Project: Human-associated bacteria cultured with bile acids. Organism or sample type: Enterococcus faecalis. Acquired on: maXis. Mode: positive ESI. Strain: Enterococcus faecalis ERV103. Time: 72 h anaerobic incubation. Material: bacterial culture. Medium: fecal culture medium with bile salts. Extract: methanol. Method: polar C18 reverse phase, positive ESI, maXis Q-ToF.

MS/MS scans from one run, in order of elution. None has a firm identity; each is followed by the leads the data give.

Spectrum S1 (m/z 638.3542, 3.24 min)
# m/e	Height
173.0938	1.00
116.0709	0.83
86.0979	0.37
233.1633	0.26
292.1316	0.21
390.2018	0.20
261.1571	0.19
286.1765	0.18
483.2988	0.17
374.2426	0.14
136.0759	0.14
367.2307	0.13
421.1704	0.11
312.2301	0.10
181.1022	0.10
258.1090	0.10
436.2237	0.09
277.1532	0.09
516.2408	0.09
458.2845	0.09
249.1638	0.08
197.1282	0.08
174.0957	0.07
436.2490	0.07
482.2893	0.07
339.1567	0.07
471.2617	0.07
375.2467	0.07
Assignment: Small ions: 116.0709 C5H10NO2+, 86.0979 C5H12N+. Often a marker: 86.0979 (leucine or isoleucine immonium); isomers are possible.

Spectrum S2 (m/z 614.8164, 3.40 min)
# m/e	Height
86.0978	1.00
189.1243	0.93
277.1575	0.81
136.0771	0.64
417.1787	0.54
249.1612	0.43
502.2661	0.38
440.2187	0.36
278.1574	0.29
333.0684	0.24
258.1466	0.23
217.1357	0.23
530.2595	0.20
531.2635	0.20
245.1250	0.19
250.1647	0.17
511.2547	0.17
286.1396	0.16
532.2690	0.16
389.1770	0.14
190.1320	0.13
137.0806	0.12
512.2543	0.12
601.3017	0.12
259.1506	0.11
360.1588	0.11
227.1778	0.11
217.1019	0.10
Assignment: Small ions: 136.0771 C8H10NO+, 86.0978 C5H12N+. Often a marker: 136.0771 (tyrosine immonium), 86.0978 (leucine or isoleucine immonium); isomers are possible.

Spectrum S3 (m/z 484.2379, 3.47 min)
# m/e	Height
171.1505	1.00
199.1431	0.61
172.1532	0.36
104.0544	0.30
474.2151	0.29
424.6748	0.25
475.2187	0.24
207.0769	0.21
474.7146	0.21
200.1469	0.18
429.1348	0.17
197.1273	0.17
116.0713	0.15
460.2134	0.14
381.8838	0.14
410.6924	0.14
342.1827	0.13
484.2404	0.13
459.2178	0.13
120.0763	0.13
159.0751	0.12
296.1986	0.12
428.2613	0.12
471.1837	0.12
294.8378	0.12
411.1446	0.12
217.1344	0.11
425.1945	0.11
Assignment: Small ions: 116.0713 C5H10NO2+.

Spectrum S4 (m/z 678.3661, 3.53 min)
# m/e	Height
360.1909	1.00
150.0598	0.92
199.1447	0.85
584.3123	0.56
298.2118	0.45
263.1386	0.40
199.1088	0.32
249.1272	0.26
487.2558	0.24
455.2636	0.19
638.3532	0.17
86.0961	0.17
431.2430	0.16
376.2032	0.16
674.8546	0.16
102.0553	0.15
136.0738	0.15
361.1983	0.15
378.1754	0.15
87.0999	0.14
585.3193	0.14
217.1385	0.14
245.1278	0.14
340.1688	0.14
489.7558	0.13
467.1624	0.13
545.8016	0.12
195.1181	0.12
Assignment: Small ions: 102.0553 C4H8NO2+, 86.0961 C5H12N+. Often a marker: 86.0961 (leucine or isoleucine immonium); isomers are possible.

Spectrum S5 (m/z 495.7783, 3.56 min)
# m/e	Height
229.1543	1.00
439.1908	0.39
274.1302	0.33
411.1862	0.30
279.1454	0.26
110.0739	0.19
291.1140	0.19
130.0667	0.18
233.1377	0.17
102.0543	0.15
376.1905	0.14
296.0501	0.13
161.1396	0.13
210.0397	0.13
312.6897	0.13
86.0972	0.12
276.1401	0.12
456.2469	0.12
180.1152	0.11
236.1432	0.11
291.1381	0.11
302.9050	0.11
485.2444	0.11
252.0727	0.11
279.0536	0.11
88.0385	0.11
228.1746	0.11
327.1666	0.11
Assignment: Small ions: 161.1396 C6H17N4O+, 130.0667 C9H8N+, 86.0972 C5H12N+. Often a marker: 130.0667 (indole methylene); isomers are possible.

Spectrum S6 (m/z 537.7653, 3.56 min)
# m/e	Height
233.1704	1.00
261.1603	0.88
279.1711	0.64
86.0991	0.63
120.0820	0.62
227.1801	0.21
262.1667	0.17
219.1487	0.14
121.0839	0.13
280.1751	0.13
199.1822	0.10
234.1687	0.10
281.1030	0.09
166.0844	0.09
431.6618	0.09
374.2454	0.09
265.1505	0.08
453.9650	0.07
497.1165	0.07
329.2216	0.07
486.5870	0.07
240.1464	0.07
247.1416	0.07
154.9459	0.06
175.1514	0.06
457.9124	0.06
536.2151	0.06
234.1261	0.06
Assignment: Small ions: 120.0820 C8H10N+. Often a marker: 120.0820 (phenylalanine immonium); isomers are possible.

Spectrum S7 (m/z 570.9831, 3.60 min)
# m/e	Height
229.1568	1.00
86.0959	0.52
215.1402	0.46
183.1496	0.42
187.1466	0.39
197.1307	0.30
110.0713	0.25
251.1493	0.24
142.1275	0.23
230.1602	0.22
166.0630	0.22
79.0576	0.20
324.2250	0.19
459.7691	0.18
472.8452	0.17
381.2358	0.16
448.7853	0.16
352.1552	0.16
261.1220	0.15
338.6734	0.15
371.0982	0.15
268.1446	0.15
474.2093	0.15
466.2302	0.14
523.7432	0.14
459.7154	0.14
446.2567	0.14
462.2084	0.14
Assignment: Small ions: 110.0713 C5H8N3+, 86.0959 C5H12N+. Often a marker: 110.0713 (histidine immonium), 86.0959 (leucine or isoleucine immonium); isomers are possible.

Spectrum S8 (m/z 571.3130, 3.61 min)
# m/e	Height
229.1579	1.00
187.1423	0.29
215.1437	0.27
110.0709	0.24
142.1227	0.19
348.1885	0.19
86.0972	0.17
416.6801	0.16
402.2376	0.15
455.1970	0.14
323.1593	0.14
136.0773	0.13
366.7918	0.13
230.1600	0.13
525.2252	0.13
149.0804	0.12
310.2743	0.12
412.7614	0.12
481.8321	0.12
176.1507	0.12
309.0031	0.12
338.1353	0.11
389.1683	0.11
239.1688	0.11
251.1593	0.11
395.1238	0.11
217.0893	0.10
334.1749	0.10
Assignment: Small ions: 136.0773 C8H10NO+, 86.0972 C5H12N+. Often a marker: 86.0972 (leucine or isoleucine immonium); isomers are possible.

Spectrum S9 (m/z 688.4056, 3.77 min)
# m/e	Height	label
250.1195	1.00	C12H16N3O3+
363.2049	0.58
211.1438	0.57
222.1214	0.34	C6H16N5O4+
183.1463	0.29
460.2509	0.17	C18H34N7O7+
251.1231	0.17
335.2050	0.16
326.2105	0.16
364.2044	0.11	C22H26N3O2+
574.3392	0.11
116.0717	0.11	C5H10NO2+
573.3444	0.10
212.1496	0.08
223.1296	0.08	C8H19N2O5+
380.1785	0.07	C13H26N5O8+
487.1801	0.06
110.0689	0.06
229.1526	0.06
327.2187	0.06
418.2084	0.06
461.2526	0.06
354.0909	0.06
575.3448	0.06	C30H47N4O7+ (C4H7N3O lost)
226.1180	0.06
530.5729	0.06
671.4461	0.05
260.1344	0.05
Assignment: Best ion formula, uncertain: C34H54N7O8+. Estimated probability 0.54.

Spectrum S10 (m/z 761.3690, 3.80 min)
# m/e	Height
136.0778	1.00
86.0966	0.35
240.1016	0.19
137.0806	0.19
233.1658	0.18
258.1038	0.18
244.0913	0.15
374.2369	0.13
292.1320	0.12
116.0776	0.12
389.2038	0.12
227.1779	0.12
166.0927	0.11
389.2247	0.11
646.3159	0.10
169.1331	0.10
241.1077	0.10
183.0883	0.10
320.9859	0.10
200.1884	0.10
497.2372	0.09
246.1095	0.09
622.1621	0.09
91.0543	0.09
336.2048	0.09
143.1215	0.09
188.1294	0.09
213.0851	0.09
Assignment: Small ions: 91.0543 C7H7+, 86.0966 C5H12N+. Often a marker: 86.0966 (leucine or isoleucine immonium); isomers are possible.

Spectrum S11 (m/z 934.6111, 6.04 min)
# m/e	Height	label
542.3224	1.00	C26H50NNaO7P+
483.2488	0.49
543.3259	0.25
104.1076	0.23	C5H14NO+
484.2542	0.08
544.3251	0.04
539.3142	0.02
Assignment: Best ion formula, uncertain: C50H90NNaO11P+. Another ion of the same compound would help confirm this. Estimated probability 0.63.
